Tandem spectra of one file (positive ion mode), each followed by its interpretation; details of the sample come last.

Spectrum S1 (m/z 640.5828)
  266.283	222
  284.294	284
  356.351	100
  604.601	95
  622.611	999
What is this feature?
The ion is C39H78NO5+. Much of the strong signal is not assigned to this ion. Elutes at 63.6 min.

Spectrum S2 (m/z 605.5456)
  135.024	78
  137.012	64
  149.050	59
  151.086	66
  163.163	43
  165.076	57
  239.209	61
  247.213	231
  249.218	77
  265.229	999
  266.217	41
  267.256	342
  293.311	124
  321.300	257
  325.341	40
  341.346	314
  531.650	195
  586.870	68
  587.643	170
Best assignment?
The ion is C39H73O4+. A better scan would help confirm this. Elutes at 63.6 min.

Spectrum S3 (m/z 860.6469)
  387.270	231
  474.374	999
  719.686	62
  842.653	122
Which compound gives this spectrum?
The ion is C51H91NO7P+. A better scan would help confirm this. Elutes at 63.8 min.

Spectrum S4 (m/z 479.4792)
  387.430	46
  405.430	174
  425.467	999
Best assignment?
Tentative composition C32H63O2+. A better scan would help confirm this. Elutes at 63.9 min.

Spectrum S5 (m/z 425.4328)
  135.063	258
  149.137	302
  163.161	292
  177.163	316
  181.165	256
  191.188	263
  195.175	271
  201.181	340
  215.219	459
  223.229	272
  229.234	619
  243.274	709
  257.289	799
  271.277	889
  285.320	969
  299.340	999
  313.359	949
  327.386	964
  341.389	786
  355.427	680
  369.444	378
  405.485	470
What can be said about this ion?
Tentative composition C28H57O2+. Much of the strong signal is not assigned to this ion. Elutes at 63.9 min.

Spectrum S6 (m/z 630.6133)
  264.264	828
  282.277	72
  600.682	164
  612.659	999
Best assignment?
Tentative composition C42H80NO2+. Much of the strong signal is not assigned to this ion. Elutes at 64.1 min.

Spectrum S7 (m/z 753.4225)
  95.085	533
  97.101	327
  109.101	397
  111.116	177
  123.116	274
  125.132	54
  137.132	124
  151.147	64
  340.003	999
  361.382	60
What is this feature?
By mass alone: 151.147 C11H19+, 137.132 C10H17+, 125.132 C9H17+, 123.116 C9H15+, 111.116 C8H15+, 109.101 C8H13+, 97.101 C7H13+, 95.085 C7H11+. No confident formula. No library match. Elutes at 64.3 min.

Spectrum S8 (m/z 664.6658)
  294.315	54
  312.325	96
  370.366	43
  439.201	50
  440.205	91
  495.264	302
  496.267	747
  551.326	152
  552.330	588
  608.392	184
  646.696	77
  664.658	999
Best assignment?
Reads as inorganic or metal-containing ion. A better scan would help confirm this. Elutes at 64.3 min.

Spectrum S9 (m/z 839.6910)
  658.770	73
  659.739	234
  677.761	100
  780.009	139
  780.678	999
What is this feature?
Tentative composition C47H97N2NaO6P+. A better scan would help confirm this. Elutes at 64.5 min.

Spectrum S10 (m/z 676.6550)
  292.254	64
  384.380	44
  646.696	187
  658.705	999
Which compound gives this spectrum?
Reads as inorganic or metal-containing ion. A better scan would help confirm this. Elutes at 64.7 min.

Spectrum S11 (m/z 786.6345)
  184.009	49
  364.285	151 [C22H38NO3+]
  367.332	54
  392.308	999
  395.338	333
  420.332	236
  423.382	71 [C27H51O3+]
  474.368	335 [C26H53NO4P+]
  768.675	217
Identity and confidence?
The ion is C45H89NO7P+. A better scan would help confirm this. Elutes at 65.0 min.

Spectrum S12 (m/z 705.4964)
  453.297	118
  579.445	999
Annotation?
Tentative composition C45H70O4P+. A better scan would help confirm this. Elutes at 65.0 min.

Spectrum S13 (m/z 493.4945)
  95.085	151 [C7H11+]
  97.101	115 [C7H13+]
  103.075	30 [C5H11O2+]
  109.101	115 [C8H13+]
  111.117	73 [C8H15+]
  121.101	29 [C9H13+]
  123.117	79 [C9H15+]
  125.096	33 [C8H13O+]
  125.132	30 [C9H17+]
  135.117	43 [C10H15+]
  137.132	48 [C10H17+]
  139.112	46 [C9H15O+]
  149.132	46 [C11H17+]
  153.127	46 [C10H17O+]
  163.148	36 [C12H19+]
  167.143	38 [C11H19O+]
  177.164	27 [C13H21+]
  181.159	33 [C12H21O+]
  419.424	35 [C29H55O+ (C4H10O lost)]
  439.451	563 [C29H59O2+ (C4H6 lost)]
  440.454	173
  493.498	999 [C33H65O2+ precursor]
What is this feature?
Tentative composition C33H65O2+. A better scan would help confirm this. Elutes at 65.0 min.

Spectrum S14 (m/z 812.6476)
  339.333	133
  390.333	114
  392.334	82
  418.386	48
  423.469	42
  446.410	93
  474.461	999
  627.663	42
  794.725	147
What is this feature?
The ion is C47H91NO7P+. A better scan would help confirm this. Elutes at 65.1 min.

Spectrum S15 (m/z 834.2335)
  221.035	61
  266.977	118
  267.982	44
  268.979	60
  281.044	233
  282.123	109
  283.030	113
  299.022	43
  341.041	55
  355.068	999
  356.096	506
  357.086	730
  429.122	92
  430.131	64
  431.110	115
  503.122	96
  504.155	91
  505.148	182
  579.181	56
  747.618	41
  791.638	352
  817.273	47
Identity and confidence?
Reads as siloxane background ion. A better scan would help confirm this. Elutes at 65.3 min.

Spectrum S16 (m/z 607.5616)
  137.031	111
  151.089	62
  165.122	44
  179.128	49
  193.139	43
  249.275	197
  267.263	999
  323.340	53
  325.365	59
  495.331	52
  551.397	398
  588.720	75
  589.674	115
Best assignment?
The ion is C39H75O4+. A better scan would help confirm this. Elutes at 65.3 min.

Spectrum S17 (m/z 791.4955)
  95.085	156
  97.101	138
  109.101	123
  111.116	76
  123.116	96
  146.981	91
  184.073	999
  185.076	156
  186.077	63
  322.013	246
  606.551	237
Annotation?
By mass alone: 123.116 C9H15+, 111.116 C8H15+, 109.101 C8H13+, 97.101 C7H13+, 95.085 C7H11+. No confident formula. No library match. Elutes at 65.3 min.

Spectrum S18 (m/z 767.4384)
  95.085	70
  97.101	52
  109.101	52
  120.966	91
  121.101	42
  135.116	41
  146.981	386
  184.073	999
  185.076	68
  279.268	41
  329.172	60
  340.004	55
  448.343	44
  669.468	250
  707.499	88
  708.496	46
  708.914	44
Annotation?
By mass alone: 109.101 C8H13+, 97.101 C7H13+, 95.085 C7H11+. No confident formula. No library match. Elutes at 65.4 min.

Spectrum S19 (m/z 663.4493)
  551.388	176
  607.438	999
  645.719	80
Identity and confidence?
The ion is C42H64O4P+. A better scan would help confirm this. Much of the strong signal is not assigned to this ion. Elutes at 65.6 min.

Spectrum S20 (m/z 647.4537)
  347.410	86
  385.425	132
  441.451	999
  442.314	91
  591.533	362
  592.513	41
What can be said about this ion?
The ion is C42H64O3P+. A better scan would help confirm this. Much of the strong signal is not assigned to this ion. Elutes at 65.7 min.

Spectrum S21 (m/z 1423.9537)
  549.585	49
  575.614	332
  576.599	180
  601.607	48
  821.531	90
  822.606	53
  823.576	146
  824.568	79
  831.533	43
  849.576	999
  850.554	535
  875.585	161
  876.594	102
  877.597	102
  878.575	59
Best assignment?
Tentative composition C77H142NaO17P2+. A better scan would help confirm this. Much of the strong signal is not assigned to this ion. Elutes at 65.9 min.

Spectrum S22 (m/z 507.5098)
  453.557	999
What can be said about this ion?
Tentative composition C34H67O2+. A better scan would help confirm this. Much of the strong signal is not assigned to this ion. Elutes at 65.9 min.

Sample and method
Species: Homo sapiens
MS platform: LTQ Orbitrap Velos
Method: lipidomics, positive mode
Time: 12 hours
Material: Calu-3 2B4 cells
Treatment: MERS-CoV delta35 mutant infection
Data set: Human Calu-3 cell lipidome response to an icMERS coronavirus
